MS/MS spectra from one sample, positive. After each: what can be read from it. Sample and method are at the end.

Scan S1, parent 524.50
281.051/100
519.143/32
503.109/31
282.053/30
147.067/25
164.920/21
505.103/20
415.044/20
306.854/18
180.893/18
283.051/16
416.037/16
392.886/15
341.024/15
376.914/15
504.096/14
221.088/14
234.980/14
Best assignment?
Reads as siloxane background ion. This scan alone may not settle the call. Elutes at 187 s.

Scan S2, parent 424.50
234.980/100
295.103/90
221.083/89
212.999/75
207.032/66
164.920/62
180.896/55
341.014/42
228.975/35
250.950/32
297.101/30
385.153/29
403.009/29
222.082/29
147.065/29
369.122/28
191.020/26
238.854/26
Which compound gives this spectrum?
Reads as siloxane background ion. This scan alone may not settle the call. Elutes at 188 s.

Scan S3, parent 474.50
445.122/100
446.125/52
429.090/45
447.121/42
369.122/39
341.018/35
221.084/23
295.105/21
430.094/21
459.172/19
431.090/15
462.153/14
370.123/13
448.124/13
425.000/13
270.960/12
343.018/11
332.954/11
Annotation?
Reads as siloxane background ion. This scan alone may not settle the call. Elutes at 188 s.

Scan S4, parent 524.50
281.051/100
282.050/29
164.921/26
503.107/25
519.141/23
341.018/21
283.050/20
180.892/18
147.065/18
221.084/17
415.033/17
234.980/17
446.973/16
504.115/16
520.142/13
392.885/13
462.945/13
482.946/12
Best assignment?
Reads as siloxane background ion. This scan alone may not settle the call. Elutes at 188 s.

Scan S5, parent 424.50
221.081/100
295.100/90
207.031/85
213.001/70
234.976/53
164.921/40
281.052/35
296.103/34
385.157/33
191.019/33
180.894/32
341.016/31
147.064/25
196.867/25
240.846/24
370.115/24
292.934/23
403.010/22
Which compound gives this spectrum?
Reads as siloxane background ion. This scan alone may not settle the call. Elutes at 189 s.

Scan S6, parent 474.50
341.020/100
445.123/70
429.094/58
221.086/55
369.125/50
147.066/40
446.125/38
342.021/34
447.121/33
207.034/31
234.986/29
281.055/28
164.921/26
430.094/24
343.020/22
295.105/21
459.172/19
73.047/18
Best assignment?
Reads as siloxane background ion. This scan alone may not settle the call. Elutes at 189 s.

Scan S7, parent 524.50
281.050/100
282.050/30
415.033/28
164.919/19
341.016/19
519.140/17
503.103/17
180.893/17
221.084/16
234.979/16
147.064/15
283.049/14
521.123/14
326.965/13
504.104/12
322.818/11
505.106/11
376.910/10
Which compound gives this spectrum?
Reads as siloxane background ion. Elutes at 189 s.

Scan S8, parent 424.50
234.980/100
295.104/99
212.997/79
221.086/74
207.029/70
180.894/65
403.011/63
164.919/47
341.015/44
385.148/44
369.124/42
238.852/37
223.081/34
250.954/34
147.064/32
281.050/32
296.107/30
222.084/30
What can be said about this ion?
Reads as siloxane background ion. This scan alone may not settle the call. Elutes at 189 s.

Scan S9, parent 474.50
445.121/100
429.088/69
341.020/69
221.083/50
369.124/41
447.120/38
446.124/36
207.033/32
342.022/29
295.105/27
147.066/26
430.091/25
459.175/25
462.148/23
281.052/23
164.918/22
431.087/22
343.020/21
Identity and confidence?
Reads as siloxane background ion. This scan alone may not settle the call. Elutes at 189 s.

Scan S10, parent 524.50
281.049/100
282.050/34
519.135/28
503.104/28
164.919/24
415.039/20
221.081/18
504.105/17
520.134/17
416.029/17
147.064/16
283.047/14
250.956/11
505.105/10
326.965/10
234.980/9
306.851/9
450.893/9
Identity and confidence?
Reads as siloxane background ion. Elutes at 189 s.

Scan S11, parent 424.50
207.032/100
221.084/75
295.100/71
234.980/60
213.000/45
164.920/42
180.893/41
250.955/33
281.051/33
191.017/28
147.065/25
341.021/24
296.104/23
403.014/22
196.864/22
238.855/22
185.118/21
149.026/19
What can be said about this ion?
Reads as siloxane background ion. This scan alone may not settle the call. Elutes at 190 s.

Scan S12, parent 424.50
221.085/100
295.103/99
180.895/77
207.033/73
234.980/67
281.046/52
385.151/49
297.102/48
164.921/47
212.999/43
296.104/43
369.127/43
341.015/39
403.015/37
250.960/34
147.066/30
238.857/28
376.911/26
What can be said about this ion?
Reads as siloxane background ion. This scan alone may not settle the call. Elutes at 191 s.

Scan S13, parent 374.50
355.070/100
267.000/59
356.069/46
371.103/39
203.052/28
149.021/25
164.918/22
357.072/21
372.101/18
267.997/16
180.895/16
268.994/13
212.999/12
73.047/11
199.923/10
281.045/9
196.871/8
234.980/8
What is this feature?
Reads as siloxane background ion. This scan alone may not settle the call. Elutes at 191 s.

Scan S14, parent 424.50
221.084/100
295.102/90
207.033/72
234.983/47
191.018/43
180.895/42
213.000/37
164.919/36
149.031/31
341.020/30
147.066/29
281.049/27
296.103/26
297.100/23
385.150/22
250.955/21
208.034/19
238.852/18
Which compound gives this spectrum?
Reads as siloxane background ion. This scan alone may not settle the call. Elutes at 191 s.

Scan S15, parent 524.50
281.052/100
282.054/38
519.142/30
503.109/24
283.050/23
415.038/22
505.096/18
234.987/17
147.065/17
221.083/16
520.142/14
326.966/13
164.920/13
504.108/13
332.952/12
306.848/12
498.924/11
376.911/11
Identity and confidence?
Reads as siloxane background ion. Elutes at 192 s.

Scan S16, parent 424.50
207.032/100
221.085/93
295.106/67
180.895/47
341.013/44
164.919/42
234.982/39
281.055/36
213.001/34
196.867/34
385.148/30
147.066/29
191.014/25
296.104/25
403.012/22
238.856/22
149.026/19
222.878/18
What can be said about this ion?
Reads as siloxane background ion. This scan alone may not settle the call. Elutes at 192 s.

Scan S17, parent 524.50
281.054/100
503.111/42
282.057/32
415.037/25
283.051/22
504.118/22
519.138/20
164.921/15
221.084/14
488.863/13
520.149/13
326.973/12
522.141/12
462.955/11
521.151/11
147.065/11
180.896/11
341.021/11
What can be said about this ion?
Reads as siloxane background ion. This scan alone may not settle the call. Elutes at 192 s.

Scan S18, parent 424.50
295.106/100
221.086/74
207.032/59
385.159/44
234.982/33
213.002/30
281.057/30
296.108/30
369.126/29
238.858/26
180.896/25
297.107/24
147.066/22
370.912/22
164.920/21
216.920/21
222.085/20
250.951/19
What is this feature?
Reads as siloxane background ion. This scan alone may not settle the call. Elutes at 193 s.

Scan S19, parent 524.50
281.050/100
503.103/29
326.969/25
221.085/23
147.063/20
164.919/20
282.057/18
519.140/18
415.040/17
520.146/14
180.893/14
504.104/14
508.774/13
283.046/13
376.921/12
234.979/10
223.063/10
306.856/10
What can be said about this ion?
Reads as siloxane background ion. This scan alone may not settle the call. Elutes at 193 s.

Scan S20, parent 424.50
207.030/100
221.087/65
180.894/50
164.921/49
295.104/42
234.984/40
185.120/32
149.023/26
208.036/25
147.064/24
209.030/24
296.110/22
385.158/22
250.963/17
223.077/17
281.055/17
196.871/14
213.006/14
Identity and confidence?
Reads as siloxane background ion. This scan alone may not settle the call. Elutes at 194 s.

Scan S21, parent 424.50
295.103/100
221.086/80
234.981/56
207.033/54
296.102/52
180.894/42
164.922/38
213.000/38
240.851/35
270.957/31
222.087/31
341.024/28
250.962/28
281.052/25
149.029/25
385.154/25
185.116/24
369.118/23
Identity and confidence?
Reads as siloxane background ion. This scan alone may not settle the call. Elutes at 194 s.

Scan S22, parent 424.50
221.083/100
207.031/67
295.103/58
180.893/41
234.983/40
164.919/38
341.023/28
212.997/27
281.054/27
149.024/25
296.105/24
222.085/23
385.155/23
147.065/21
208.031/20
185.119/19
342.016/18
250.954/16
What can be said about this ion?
Reads as siloxane background ion. This scan alone may not settle the call. Elutes at 195 s.

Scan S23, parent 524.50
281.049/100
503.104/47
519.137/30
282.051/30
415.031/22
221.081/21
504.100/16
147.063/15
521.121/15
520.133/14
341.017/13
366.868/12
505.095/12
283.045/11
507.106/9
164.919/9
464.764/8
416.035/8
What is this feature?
Reads as siloxane background ion. Elutes at 195 s.

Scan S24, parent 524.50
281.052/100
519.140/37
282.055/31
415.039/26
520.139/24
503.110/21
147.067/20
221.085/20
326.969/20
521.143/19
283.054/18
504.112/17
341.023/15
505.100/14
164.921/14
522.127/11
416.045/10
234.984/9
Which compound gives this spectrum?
Reads as siloxane background ion. Elutes at 196 s.

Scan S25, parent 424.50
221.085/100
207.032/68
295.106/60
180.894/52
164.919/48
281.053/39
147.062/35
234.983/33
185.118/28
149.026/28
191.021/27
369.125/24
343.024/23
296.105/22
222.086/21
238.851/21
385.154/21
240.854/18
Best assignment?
Reads as siloxane background ion. This scan alone may not settle the call. Elutes at 196 s.

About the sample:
Species: Homo sapiens
Mass spectrometer: TripleTOF 5600+
Clinical group: NASH without carcinoma
Material: serum
Method: SWATH positive mode
Study: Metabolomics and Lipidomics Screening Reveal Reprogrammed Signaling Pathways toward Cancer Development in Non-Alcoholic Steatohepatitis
Keywords: NASH, HCC, Cancer, Metabolomics
